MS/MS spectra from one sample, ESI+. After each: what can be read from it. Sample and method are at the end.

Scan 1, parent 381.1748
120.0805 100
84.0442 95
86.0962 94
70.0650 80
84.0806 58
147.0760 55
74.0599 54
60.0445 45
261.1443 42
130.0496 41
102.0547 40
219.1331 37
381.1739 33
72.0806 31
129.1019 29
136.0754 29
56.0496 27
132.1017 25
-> Main product ions: 120.0805 C8H10N+, 84.0442 C4H6NO+. C17H25N4O6+; most likely C17H24N4O6 as [M+H]+. No structure assigned. Retention time: 0.7 min.
Possible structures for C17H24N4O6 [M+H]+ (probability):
- Gln-Phe-Ser, NC(=O)CCC(N)C(=O)NC(Cc1ccccc1)C(=O)NC(CO)C(=O)O: 0.09
- CC(NC(=O)CN)C(=O)NC(Cc1ccccc1)C(=O)NC(CO)C(=O)O (in silico): 0.04
- something else: 0.87

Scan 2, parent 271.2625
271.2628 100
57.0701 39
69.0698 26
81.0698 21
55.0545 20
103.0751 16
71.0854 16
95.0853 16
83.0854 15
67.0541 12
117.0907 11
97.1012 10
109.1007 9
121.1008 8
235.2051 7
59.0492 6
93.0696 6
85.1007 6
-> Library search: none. No confident formula. Small ions: 69.0698 C5H9+, 57.0701 C4H9+, 55.0545 C4H7+. Retention time: 3.6 min.

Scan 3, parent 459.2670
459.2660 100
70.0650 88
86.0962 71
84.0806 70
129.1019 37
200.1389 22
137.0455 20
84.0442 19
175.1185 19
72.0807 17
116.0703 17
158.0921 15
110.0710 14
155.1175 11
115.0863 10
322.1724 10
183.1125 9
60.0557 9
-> C18H35N8O6+; most likely C18H34N8O6 as [M+H]+. No structure assigned. Class: Polypeptides. A better scan would help confirm this. Retention time: 0.5 min.
Possible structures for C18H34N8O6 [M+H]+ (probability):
- CC(C)CC(NC(=O)C(N)CC(N)=O)C(=O)NCC(=O)NC(CCCNC(=N)N)C(=O)O (in silico): 0.10
- something else: 0.90

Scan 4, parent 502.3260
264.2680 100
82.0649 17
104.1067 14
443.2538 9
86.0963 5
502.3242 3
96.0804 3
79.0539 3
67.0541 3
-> Fragment formulas: 264.2680 C18H34N+, 104.1067 C5H14NO+, 86.0963 C5H12N+, 82.0649 C5H8N+. C24H50NNaO6P+; most likely C24H50NO6P as [M+Na]+. No structure assigned. Class: Glycerophospholipids. Retention time: 4.0 min.

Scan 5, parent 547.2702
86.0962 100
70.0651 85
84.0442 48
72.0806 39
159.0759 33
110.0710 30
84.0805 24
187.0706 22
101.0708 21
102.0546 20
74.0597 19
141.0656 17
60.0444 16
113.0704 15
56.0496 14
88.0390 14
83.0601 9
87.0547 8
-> Assigned ions: 86.0962 C5H12N+, 84.0442 C4H6NO+, 70.0651 C4H8N+. Tentative composition C22H39N6O10+. Retention time: 1.8 min.

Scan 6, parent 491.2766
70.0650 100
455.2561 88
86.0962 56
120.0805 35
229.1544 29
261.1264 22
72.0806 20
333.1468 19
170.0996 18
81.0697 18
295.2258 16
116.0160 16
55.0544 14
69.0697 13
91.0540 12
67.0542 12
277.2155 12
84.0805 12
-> Tentative composition C23H43N2O7S+. Another ion of the same compound would help confirm this. Retention time: 2.5 min.

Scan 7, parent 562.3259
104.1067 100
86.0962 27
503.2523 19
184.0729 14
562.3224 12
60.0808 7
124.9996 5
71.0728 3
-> Peaks explained: 503.2523 C23H45KO7P+, 104.1067 C5H14NO+, 86.0962 C5H12N+, 60.0808 C3H10N+. A weak lead: LPC 18:0, C26H54NO7P, [M+K]+. Retention time: 3.1 min.

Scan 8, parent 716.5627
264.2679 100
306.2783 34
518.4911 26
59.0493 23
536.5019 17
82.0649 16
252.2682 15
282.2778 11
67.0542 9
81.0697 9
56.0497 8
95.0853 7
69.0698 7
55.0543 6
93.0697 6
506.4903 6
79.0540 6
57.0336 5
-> Peaks explained: 518.4911 C34H64NO2+, 306.2783 C20H36NO+, 264.2679 C18H34N+. Likely the lipid HexCer 34:1;O3 (C40H77NO9, [M+H]+). Retention time: 3.7 min.

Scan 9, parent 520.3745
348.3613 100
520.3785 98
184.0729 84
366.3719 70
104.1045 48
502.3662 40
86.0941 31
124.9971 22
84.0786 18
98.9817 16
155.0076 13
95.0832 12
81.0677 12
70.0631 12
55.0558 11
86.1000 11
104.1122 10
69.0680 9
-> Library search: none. Candidate ion formulas, none certain: C27H55NO6P+ (score 0.64, explains 29%). The first would be C27H54NO6P as [M+H]+. If C27H55NO6P+: assigned ions: 366.3719 C24H48NO+, 348.3613 C24H46N+, 184.0729 C5H15NO4P+. Retention time: 3.2 min.

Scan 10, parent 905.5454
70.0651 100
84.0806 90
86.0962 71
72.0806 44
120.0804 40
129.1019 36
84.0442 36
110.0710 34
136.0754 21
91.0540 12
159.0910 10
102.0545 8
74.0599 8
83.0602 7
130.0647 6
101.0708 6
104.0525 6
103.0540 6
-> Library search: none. No confident formula. Small ions: 86.0962 C5H12N+, 84.0806 C5H10N+, 70.0651 C4H8N+. Commonly read as 86.0962 (leucine or isoleucine immonium), 84.0806 (lysine or pipecolate immonium), 70.0651 (proline immonium), though other structures fit. Retention time: 5.8 min.

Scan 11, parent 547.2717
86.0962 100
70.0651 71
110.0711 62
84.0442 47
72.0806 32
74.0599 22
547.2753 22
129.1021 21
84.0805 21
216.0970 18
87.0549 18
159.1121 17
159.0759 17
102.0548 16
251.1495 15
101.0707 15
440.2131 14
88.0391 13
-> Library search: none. Candidate ion formulas, none certain: C20H44N4O11P+ (score 0.32, explains 100%); C25H40N4NaO8+ (score 0.23, explains 100%). Small ions: 110.0711 C5H8N3+, 86.0962 C5H12N+, 70.0651 C4H8N+. Commonly read as 110.0711 (histidine immonium), 86.0962 (leucine or isoleucine immonium), 70.0651 (proline immonium), though other structures fit. Retention time: 1.2 min.

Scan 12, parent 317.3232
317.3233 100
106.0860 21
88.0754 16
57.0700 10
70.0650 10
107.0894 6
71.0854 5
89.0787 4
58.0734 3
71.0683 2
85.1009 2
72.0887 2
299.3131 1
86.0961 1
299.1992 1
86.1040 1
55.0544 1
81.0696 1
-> Tentative composition C19H42NO2+. The selected precursor is its M+1 isotope peak. Retention time: 2.8 min.

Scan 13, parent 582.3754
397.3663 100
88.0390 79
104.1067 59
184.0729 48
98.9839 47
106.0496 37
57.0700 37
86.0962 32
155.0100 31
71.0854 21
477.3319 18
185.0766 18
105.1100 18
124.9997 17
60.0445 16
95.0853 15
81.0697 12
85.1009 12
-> A weak lead: LPS 22:0, C28H56NO9P, [M+H]+. Retention time: 3.4 min.

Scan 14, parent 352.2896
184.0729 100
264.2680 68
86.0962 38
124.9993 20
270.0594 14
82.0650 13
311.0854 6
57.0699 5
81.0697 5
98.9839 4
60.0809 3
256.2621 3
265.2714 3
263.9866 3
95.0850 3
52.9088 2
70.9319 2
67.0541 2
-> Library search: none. No confident formula. Small ions: 86.0962 C5H12N+, 82.0650 C5H8N+, 57.0699 C4H9+. Retention time: 4.8 min.

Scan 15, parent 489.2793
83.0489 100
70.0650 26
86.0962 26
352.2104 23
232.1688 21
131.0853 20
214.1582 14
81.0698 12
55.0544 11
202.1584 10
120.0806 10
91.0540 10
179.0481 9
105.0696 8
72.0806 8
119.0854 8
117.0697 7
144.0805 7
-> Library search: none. Candidate ion formulas, none certain: C23H41N2O9+ (score 0.65, explains 100%). If C23H41N2O9+: main product ions: 352.2104 C19H30NO5+, 232.1688 C15H22NO+, 131.0853 C10H11+, 86.0962 C5H12N+, 83.0489 C5H7O+, 70.0650 C4H8N+. Retention time: 2.7 min.

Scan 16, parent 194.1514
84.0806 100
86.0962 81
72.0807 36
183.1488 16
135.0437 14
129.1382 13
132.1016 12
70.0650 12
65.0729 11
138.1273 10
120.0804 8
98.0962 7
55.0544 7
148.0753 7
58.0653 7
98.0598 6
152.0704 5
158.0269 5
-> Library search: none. No confident formula. Small ions: 86.0962 C5H12N+, 84.0806 C5H10N+, 72.0807 C4H10N+. Commonly read as 86.0962 (leucine or isoleucine immonium), 84.0806 (lysine or pipecolate immonium), though other structures fit. Retention time: 1.0 min.

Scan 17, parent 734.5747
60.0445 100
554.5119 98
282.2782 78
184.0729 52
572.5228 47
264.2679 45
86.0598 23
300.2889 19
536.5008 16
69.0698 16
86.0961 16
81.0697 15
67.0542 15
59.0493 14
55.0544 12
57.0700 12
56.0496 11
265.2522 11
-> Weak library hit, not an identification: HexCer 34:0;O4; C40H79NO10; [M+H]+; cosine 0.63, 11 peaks. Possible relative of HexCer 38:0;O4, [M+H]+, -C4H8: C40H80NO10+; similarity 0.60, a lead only. Candidate ion formulas, none certain: C40H80NO10+ (score 0.84, explains 100%). Mass differences fit C6H10O5 to 572.5228, C6H12O6 to 554.5119. Small ions: 86.0598 C4H8NO+, 69.0698 C5H9+, 60.0445 C2H6NO+. Retention time: 3.5 min.

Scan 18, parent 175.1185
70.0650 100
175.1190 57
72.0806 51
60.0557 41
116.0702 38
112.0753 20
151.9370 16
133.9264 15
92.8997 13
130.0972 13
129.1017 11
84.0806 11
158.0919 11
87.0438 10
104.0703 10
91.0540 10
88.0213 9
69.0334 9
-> Peaks explained: 130.0972 C5H12N3O+, 116.0702 C5H10NO2+, 72.0806 C4H10N+, 70.0650 C4H8N+. Likely Arginine, NC(N)=NCCCC(N)C(=O)O (C6H14N4O2, [M+H]+). Class: Carboxylic acids and derivatives. Retention time: 1.7 min.
Possible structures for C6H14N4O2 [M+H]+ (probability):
- Arginine, NC(N)=NCCCC(N)C(=O)O: 0.79
- something else: 0.21

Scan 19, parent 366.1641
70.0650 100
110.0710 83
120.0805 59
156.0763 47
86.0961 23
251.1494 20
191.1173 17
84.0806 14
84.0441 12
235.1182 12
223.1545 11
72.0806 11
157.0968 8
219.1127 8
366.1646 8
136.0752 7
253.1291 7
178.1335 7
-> Assigned ions: 110.0710 C5H8N3+, 70.0650 C4H8N+. C17H24N3O6+; most likely C17H23N3O6 as [M+H]+. No structure assigned. Retention time: 0.7 min.
Possible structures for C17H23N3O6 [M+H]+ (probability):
- Ala-Phe-Glu, CC(N)C(=O)NC(Cc1ccccc1)C(=O)NC(CCC(=O)O)C(=O)O: 0.08
- Ala-Glu-Phe, CC(N)C(=O)NC(CCC(=O)O)C(=O)NC(Cc1ccccc1)C(=O)O: 0.06
- something else: 0.86

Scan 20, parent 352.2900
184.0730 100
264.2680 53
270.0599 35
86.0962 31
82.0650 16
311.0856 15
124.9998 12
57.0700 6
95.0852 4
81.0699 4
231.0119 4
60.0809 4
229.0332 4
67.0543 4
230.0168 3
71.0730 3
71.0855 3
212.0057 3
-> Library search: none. No confident formula. Small ions: 86.0962 C5H12N+, 82.0650 C5H8N+, 57.0700 C4H9+. Retention time: 5.4 min.

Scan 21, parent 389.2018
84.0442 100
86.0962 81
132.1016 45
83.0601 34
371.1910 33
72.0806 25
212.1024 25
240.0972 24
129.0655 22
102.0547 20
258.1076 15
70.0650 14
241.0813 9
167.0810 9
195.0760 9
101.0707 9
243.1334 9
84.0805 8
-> Assigned ions: 132.1016 C6H14NO2+, 86.0962 C5H12N+, 84.0442 C4H6NO+. [M+H]+ of C16H28N4O7; a weak lead is Gln-Glu-Leu, CC(C)CC(NC(=O)C(CCC(=O)O)NC(=O)C(N)CCC(N)=O)C(=O)O or something close to it. Class: Carboxylic acids and derivatives. Retention time: 1.4 min.
Possible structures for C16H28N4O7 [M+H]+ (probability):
- Gln-Glu-Leu, CC(C)CC(NC(=O)C(CCC(=O)O)NC(=O)C(N)CCC(N)=O)C(=O)O: 0.34
- Gln-Glu-Ile, CCC(C)C(NC(=O)C(CCC(=O)O)NC(=O)C(N)CCC(N)=O)C(=O)O: 0.09
- Glu-Gln-Leu, CC(C)CC(NC(=O)C(CCC(N)=O)NC(=O)C(N)CCC(=O)O)C(=O)O: 0.08
- something else: 0.49

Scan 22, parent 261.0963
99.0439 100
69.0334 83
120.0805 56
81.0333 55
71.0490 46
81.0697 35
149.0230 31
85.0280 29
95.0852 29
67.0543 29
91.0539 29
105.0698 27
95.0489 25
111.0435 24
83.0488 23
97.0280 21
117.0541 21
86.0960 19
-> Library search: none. No confident formula. Mass differences fit C6H10O5 to 99.0439, C6H12O6 to 81.0333. Small ions: 120.0805 C8H10N+, 99.0439 C5H7O2+, 69.0334 C4H5O+. Commonly read as 120.0805 (phenylalanine immonium), though other structures fit. Retention time: 0.2 min.

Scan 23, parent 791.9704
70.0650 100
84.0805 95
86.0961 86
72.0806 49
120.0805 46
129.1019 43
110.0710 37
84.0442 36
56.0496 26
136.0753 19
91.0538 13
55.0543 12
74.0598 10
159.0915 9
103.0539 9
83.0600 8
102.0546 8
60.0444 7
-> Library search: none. No confident formula. Small ions: 86.0961 C5H12N+, 84.0805 C5H10N+, 70.0650 C4H8N+. Commonly read as 86.0961 (leucine or isoleucine immonium), 84.0805 (lysine or pipecolate immonium), 70.0650 (proline immonium), though other structures fit. Retention time: 5.9 min.

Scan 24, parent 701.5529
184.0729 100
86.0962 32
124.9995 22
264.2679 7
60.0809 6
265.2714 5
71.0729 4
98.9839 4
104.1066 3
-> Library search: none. No confident formula. Small ions: 86.0962 C5H12N+, 60.0809 C3H10N+. Retention time: 3.6 min.

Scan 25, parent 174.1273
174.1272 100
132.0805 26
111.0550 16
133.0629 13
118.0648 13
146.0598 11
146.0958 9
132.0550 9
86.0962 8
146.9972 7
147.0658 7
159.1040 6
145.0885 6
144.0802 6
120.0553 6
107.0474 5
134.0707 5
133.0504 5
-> Ion formula C12H16N+; adduct and structure open. Retention time: 5.4 min.

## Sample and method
Source: Mus musculus
Mass spectrometer: Q Exactive
Study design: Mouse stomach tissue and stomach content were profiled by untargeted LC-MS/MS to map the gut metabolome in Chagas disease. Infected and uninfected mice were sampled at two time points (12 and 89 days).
Run details: health: uninfected; material: stomach tissue; method: C8 reverse phase, positive ESI, Q Exactive Plus, ddMS2; stomach position: left; time: 12 days
Dataset: Mice GIMap Stomach Positive
